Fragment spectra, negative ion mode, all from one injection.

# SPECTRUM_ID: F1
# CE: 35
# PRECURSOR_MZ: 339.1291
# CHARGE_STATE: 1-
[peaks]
peak 100.9477 / 3
peak 161.0365 / 10
peak 207.1595 / 100 C10H23O4- loss of C3O6
Annotation: Best ion formula, uncertain: C13H23O10-. This ion alone may not settle the call. tR 25.9 min.

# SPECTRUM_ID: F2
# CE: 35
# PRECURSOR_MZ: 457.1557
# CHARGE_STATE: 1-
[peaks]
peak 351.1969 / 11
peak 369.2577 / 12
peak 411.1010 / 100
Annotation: Best ion formula, uncertain: C17H29O14-. A better scan would help confirm this. Some main peaks are unassigned, so the spectrum may be mixed. tR 26.0 min.

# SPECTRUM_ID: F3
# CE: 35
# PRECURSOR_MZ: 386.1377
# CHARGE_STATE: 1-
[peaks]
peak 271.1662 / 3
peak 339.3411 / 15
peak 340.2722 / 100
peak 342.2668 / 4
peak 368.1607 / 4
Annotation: Best ion formula, uncertain: C14H25O12-. What was isolated is the M+1 isotope of that ion. tR 26.0 min.

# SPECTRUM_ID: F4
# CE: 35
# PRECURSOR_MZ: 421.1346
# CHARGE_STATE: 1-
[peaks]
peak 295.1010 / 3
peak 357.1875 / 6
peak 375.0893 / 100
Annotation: Composition C17H25O12-; not identified further. A better scan would help confirm this. Some main peaks are unassigned, so the spectrum may be mixed. tR 26.1 min.

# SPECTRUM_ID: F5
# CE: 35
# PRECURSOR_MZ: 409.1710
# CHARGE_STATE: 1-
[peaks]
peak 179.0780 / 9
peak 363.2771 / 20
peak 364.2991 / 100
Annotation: Composition C17H29O11-; not identified further. A better scan would help confirm this. Some main peaks are unassigned, so the spectrum may be mixed. tR 26.2 min.

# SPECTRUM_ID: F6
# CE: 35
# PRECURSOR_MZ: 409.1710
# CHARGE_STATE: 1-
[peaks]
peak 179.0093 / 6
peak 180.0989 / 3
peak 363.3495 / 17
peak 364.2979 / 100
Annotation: Composition C17H29O11-; not identified further. A better scan would help confirm this. Some main peaks are unassigned, so the spectrum may be mixed. tR 26.3 min.

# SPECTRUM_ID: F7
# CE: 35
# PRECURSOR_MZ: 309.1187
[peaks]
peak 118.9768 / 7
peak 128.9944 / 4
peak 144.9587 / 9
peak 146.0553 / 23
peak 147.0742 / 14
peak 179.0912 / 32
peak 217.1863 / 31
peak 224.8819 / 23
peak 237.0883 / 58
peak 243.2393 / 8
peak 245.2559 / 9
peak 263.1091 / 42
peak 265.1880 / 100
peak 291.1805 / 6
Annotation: Best ion formula, uncertain: C12H21O9-. A better scan would help confirm this. Some main peaks are unassigned, so the spectrum may be mixed. tR 26.3 min.

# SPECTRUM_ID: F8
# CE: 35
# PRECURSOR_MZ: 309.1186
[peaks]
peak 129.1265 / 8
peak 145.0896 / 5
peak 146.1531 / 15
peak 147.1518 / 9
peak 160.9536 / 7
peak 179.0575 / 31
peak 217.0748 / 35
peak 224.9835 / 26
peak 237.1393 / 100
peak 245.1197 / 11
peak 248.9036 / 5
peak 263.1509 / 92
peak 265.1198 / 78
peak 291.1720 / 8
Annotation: Best ion formula, uncertain: C12H21O9-. A better scan would help confirm this. Some main peaks are unassigned, so the spectrum may be mixed. tR 26.4 min.

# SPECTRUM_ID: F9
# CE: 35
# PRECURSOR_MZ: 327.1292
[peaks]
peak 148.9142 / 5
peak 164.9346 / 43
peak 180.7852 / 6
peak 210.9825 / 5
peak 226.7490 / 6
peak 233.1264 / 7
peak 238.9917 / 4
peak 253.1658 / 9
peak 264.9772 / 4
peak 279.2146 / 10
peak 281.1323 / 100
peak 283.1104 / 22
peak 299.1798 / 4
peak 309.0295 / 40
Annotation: Best ion formula, uncertain: C12H23O10-. This ion alone may not settle the call. Some main peaks are unassigned, so the spectrum may be mixed. tR 26.4 min.

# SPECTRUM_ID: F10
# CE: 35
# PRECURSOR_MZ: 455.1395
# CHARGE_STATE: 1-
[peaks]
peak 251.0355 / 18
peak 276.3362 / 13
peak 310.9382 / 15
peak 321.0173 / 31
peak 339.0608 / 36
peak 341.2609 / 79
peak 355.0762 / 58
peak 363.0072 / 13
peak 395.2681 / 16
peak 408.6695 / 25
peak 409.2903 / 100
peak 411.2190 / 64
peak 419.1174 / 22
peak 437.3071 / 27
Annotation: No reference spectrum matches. Formula: undetermined. Precursor loses 2 H2O to 419.1174. tR 26.5 min.

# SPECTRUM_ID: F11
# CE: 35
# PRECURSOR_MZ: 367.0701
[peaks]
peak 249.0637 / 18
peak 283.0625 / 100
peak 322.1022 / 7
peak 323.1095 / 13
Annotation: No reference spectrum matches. Tentative formulas, best first: C15H16N2O7P- 0.39; C16H16ClN2O6- 0.17. tR 26.7 min.

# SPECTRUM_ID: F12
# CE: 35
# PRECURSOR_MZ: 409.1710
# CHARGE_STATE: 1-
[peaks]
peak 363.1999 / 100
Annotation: Best ion formula, uncertain: C17H29O11-. A better scan would help confirm this. Some main peaks are unassigned, so the spectrum may be mixed. tR 26.7 min.

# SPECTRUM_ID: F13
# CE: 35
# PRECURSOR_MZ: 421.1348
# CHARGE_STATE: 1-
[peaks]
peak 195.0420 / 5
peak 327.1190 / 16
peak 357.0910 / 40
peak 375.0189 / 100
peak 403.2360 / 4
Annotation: Best ion formula, uncertain: C17H25O12-. This ion alone may not settle the call. Some main peaks are unassigned, so the spectrum may be mixed. tR 26.8 min.

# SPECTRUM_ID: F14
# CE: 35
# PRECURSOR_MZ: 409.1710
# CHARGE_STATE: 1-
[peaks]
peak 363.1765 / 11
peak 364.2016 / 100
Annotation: Best ion formula, uncertain: C17H29O11-. A better scan would help confirm this. Some main peaks are unassigned, so the spectrum may be mixed. tR 26.8 min.

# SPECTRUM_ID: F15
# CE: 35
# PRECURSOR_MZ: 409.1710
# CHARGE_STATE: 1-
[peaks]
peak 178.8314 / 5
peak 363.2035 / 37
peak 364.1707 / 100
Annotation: Composition C17H29O11-; not identified further. A better scan would help confirm this. tR 26.8 min.

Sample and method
Listed for the study as a whole: Petroselinum crispum, blank sample
Mass spectrometer: LTQ-FT (Thermo Fisher Scientific)
Sample: treatment: cultivation shelf grown; organism: Petroselinum crispum; tissue: shoot
Data set: LC-MS analysis of parsley
